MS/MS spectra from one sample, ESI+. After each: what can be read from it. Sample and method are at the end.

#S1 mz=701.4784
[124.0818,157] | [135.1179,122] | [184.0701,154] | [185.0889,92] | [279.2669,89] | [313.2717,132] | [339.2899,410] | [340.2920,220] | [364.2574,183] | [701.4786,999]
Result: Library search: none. No formula scored well. Retention 11.2 min.

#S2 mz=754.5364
[146.9756,121] | [184.0642,999] | [330.2650,111] C18H36NO4+ | [361.2557,144] | [363.2683,89] C26H35O+ | [392.2754,153] | [551.4750,154] C31H68O5P+ | [611.5117,83] C37H72O4P+ | [613.5258,160] | [614.5287,133]
Result: Tentative composition C42H77NO8P+. (p = 0.77). Retention 11.9 min.

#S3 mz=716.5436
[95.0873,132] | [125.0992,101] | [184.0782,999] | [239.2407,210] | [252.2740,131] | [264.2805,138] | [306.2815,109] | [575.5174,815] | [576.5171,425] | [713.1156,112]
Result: Tentative composition C43H74NO7+. Some main peaks are unassigned, so the spectrum may be mixed. Retention 13.3 min.

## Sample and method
Source: Homo sapiens
MS platform: maXis
Material: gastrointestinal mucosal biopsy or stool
Method: aqueous extract, maXis
Title: Human dataset
Repository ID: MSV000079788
